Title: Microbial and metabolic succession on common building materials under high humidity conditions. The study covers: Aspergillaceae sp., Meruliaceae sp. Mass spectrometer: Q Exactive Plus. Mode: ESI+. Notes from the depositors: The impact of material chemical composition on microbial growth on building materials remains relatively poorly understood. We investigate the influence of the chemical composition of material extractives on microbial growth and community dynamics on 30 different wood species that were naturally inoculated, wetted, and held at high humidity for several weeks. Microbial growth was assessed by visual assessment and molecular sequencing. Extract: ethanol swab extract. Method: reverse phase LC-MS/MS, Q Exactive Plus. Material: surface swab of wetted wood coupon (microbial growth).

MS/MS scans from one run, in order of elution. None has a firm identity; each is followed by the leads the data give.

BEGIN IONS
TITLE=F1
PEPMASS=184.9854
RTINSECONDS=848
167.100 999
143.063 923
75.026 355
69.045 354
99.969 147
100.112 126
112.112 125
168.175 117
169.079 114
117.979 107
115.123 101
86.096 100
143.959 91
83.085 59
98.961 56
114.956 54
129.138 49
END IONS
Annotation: Likely inorganic or metal-containing ion. A better scan would help confirm this. Confidence 0.78.

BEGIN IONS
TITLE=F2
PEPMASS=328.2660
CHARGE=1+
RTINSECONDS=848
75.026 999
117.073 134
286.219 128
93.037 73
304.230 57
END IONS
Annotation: Mass differences fit C3H6 to 286.219. Candidate ion formulas, none certain: C19H38NOS+ (score 0.90, explains 78%). Top candidate: [M+H]+ of C19H37NOS. Assuming C19H38NOS+: peaks explained: 286.219 C16H32NOS+, 117.073 C6H13S+, 93.037 C3H9OS+, 75.026 C3H7S+.

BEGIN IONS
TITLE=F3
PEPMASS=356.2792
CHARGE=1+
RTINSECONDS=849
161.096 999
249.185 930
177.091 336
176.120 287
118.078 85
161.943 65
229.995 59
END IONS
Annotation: Tentatively 1,4-bis(2-tert-butylperoxypropan-2-yl)benzene, CC(C)(C)OOC(C)(C)c1ccc(C(C)(C)OOC(C)(C)C)cc1 (C20H34O4, [M+NH4]+). Confidence 0.56.
Possible structures for C20H34O4 [M+NH4]+ (probability): 0.56 1,4-bis(2-tert-butylperoxypropan-2-yl)benzene, CC(C)(C)OOC(C)(C)c1ccc(C(C)(C)OOC(C)(C)C)cc1; 0.44 not listed
Annotated peaks: m/z 177.091 C11H13O2+; m/z 176.120 C12H16O+•; m/z 161.096 C11H13O+

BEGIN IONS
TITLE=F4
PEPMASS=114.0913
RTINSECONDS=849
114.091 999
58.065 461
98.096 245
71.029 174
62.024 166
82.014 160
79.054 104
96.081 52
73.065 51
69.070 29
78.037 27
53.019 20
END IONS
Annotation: Likely formula C6H11NO ([M+H]+, ion C6H12NO+).

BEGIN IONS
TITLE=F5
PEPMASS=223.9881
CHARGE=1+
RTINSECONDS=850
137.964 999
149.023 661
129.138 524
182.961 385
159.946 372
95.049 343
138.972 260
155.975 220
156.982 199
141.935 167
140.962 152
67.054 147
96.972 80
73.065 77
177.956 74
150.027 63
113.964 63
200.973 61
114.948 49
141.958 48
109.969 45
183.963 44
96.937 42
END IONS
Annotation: Likely inorganic or metal-containing ion. Confidence 0.80.

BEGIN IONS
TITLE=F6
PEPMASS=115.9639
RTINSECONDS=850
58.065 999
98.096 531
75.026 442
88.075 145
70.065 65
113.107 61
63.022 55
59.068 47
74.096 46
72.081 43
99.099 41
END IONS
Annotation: Unknown.

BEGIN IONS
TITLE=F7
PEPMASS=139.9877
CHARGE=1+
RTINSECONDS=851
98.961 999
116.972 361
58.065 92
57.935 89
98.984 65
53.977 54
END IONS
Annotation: Likely inorganic or metal-containing ion. Confidence 0.80.

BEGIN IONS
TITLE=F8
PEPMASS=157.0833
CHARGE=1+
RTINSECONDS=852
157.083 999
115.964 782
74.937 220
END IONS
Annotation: The ion is C6H14NaO3+. This ion alone may not settle the call. Some main peaks are unassigned, so the spectrum may be mixed.
